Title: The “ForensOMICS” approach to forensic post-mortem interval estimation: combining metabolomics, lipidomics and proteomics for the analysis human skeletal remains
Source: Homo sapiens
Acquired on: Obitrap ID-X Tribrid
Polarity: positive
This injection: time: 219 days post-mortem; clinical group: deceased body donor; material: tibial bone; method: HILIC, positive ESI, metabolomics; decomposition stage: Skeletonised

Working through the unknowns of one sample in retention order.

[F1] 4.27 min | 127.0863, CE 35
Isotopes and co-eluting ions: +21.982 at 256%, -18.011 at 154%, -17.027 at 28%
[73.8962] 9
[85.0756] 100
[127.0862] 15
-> Ion C6H11N2O+, likely [M+H]+ of C6H10N2O; structure open. A better scan would help confirm this.
Fragment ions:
  127.0862 C6H11N2O+ (precursor)
  85.0756 C4H9N2+ (C2H2O lost)

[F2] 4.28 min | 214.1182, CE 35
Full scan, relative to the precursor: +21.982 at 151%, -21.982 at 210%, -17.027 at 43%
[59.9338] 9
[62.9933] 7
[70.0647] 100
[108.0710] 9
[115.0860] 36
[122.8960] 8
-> Tentative composition C9H16N3O3+.
Structure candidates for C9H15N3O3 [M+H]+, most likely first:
  1-(2-acetamidoacetyl)pyrrolidine-2-carboxamide, CC(=O)NCC(=O)N1CCCC1C(N)=O 0.11
  other 0.89
Fragment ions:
  115.0860 C5H11N2O+ (C4H5NO2 lost)
  70.0647 C4H8N+ (C5H8N2O3 lost)

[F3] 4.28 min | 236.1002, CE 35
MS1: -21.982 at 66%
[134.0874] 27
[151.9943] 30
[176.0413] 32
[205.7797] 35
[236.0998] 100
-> Tentative composition C9H15N3NaO3+. This ion alone may not settle the call.

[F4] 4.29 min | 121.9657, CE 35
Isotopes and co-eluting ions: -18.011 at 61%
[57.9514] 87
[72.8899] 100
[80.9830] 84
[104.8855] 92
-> Reads as inorganic or metal-containing ion.

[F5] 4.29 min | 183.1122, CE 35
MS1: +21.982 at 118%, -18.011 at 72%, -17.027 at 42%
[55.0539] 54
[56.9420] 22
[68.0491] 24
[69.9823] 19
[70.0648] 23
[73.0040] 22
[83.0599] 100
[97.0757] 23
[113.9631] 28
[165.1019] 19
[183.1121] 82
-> Tentative composition C9H15N2O2+.
Fragment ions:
  183.1121 C9H15N2O2+ (precursor)
  165.1019 C9H13N2O+ (H2O lost)
  97.0757 C5H9N2+ (C4H6O2 lost)
  83.0599 C4H7N2+ (C5H8O2 lost)
  70.0648 C4H8N+ (C5H7NO2 lost)
  68.0491 C4H6N+ (C5H9NO2 lost)
  55.0539 C4H7+ (C5H8N2O2 lost)

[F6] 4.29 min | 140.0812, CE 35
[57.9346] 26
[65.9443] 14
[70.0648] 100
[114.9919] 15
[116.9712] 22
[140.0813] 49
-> Tentative composition C6H10N3O+. The spectrum may be mixed.
Fragment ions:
  140.0813 C6H10N3O+ (precursor)
  70.0648 C4H8N+ (C2H2N2O lost)

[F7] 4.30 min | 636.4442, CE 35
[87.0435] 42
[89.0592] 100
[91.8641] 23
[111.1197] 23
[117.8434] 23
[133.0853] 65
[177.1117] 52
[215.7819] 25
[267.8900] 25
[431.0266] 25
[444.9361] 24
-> Ranked ion formulas (unconfirmed): C36H62NO8+ 0.40. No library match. The spectrum may be mixed.

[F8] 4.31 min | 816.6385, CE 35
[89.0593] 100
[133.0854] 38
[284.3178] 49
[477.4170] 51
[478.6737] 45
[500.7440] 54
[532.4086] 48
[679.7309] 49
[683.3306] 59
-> Tentative composition C42H90NO13+. Some main peaks are unassigned, so the spectrum may be mixed.

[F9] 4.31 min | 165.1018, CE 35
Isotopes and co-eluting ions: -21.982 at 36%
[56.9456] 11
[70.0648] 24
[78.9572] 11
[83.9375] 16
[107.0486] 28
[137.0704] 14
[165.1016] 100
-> Tentative composition C9H13N2O+.
Fragment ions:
  165.1016 C9H13N2O+ (precursor)
  137.0704 C7H9N2O+ (C2H4 lost)
  107.0486 C7H7O+ (C2H6N2 lost)
  70.0648 C4H8N+ (C5H5NO lost)

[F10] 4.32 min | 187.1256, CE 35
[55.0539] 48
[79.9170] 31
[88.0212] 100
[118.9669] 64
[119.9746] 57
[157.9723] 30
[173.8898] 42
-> The ion is C9H19N2S+. A better scan would help confirm this. Some main peaks are unassigned, so the spectrum may be mixed. The spectrum may be mixed.

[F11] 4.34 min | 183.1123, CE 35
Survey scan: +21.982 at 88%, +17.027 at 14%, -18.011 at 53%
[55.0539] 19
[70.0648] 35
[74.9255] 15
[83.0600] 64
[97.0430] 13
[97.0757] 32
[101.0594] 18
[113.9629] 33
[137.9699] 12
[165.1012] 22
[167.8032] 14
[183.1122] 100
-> Tentative composition C9H15N2O2+.
Fragment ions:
  183.1122 C9H15N2O2+ (precursor)
  165.1012 C9H13N2O+ (H2O lost)
  101.0594 C5H9O2+ (C4H6N2 lost)
  97.0757 C5H9N2+ (C4H6O2 lost)
  83.0600 C4H7N2+ (C5H8O2 lost)
  70.0648 C4H8N+ (C5H7NO2 lost)
  55.0539 C4H7+ (C5H8N2O2 lost)

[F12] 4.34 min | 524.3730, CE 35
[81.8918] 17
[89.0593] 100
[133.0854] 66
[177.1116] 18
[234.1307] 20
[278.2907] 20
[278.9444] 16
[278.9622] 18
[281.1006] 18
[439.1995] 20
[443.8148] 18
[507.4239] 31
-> No confident formula. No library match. The spectrum may be mixed.

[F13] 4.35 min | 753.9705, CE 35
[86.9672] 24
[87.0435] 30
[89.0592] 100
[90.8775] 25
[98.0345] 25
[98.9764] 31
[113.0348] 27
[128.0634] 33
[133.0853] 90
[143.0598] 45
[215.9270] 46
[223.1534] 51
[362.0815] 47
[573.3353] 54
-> No confident formula. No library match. The spectrum may be mixed.

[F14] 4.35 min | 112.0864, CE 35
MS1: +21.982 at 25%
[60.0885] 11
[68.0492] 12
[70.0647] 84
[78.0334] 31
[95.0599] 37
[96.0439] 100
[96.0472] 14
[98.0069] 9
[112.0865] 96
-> Ion C5H10N3+, likely [M+H]+ of C5H9N3; structure open.

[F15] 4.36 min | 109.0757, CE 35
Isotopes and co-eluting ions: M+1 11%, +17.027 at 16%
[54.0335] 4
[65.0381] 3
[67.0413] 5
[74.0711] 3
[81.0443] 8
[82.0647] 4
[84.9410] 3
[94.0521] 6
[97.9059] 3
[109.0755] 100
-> The ion is C6H9N2+. A better scan would help confirm this.
Fragment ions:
  109.0755 C6H9N2+ (precursor)
  94.0521 C5H6N2+•
  82.0647 C5H8N+ (HCN lost)
  81.0443 C4H5N2+ (C2H4 lost)
  65.0381 C5H5+ (CH4N2 lost)
  54.0335 C3H4N+ (C3H5N lost)

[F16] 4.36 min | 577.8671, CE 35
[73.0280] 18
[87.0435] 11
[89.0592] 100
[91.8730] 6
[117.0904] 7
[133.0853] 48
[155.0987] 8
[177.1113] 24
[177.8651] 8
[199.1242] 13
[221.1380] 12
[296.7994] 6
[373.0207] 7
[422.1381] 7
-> No confident formula. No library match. The spectrum may be mixed.

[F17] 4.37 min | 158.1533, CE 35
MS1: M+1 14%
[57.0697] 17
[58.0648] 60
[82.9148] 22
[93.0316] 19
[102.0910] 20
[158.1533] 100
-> Ion C9H20NO+, likely [M+H]+ of C9H19NO; structure open.
Structure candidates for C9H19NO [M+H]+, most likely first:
  2,2,6,6-Tetramethyl-4-piperidinol, CC1(C)CC(O)CC(C)(C)N1 0.28
  other 0.72
Fragment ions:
  158.1533 C9H20NO+ (precursor)
  102.0910 C5H12NO+ (C4H8 lost)
  58.0648 C3H8N+ (C6H12O lost)
  57.0697 C4H9+ (C5H11NO lost)

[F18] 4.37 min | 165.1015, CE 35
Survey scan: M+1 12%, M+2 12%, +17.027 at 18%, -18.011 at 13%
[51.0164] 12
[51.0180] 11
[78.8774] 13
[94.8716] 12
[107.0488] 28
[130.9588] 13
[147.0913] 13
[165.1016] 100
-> The ion is C9H13N2O+. A better scan would help confirm this.

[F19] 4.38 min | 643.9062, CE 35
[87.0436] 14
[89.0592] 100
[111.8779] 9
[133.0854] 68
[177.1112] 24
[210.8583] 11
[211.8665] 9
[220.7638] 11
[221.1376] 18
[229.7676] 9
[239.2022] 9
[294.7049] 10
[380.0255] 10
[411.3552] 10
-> No confident formula. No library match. The spectrum may be mixed.

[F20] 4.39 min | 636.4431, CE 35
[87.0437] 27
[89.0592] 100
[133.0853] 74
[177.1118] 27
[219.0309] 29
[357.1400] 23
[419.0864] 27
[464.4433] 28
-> Ranked ion formulas (unconfirmed): C36H62NO8+ 0.14. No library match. The spectrum may be mixed.

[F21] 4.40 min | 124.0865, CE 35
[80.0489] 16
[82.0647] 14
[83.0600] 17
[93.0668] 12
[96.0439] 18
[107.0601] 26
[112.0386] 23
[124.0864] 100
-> The ion is C6H10N3+. A better scan would help confirm this.
Fragment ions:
  124.0864 C6H10N3+ (precursor)
  107.0601 C6H7N2+ (NH3 lost)
  83.0600 C4H7N2+ (C2H3N lost)
  82.0647 C5H8N+ (CH2N2 lost)
  80.0489 C5H6N+ (CH4N2 lost)

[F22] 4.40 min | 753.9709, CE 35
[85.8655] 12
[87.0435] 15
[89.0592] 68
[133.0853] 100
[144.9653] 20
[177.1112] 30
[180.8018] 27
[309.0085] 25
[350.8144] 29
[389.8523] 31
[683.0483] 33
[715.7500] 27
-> No confident formula. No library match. The spectrum may be mixed.

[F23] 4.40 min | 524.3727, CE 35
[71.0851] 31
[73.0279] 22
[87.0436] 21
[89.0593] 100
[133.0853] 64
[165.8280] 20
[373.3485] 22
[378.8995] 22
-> No confident formula. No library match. The spectrum may be mixed.

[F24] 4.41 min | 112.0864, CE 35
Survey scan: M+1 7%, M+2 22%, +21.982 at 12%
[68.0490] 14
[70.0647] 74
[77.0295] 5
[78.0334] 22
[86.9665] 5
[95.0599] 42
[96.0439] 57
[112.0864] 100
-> Ion C5H10N3+, likely [M+H]+ of C5H9N3; structure open.
Structure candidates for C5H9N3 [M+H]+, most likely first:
  2,5-dihydropyrrole-1-carboximidamide, N=C(N)N1CC=CC1 0.29
  5-imino-3,4-dihydro-2H-pyridin-6-amine, N=C1CCCN=C1N 0.06
  other 0.65
Fragment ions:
  112.0864 C5H10N3+ (precursor)
  95.0599 C5H7N2+ (NH3 lost)
  70.0647 C4H8N+ (CH2N2 lost)
  68.0490 C4H6N+ (CH4N2 lost)

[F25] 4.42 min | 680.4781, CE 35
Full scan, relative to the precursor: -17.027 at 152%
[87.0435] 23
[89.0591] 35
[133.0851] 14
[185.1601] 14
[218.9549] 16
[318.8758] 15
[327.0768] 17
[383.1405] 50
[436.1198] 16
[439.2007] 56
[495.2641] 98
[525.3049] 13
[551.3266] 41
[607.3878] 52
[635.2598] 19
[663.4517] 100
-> Ion C42H67NO4P+, likely [M+NH4]+ of C42H63O4P; structure open.
Structure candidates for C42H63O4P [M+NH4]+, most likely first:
  Tris(2,4-di-tert-butylphenyl)phosphate, CC(C)(C)c1ccc(OP(=O)(Oc2ccc(C(C)(C)C)cc2C(C)(C)C)Oc2ccc(C(C)(C)C)cc2C(C)(C)C)c(C(C)(C)C)c1 0.30
  other 0.70
Fragment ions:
  663.4517 C42H64O4P+ (NH3 lost)
  607.3878 C38H56O4P+ (C4H11N lost)
  551.3266 C34H48O4P+ (C8H19N lost)
  495.2641 C30H40O4P+ (C12H27N lost)
  439.2007 C26H32O4P+
  327.0768 C18H16O4P+
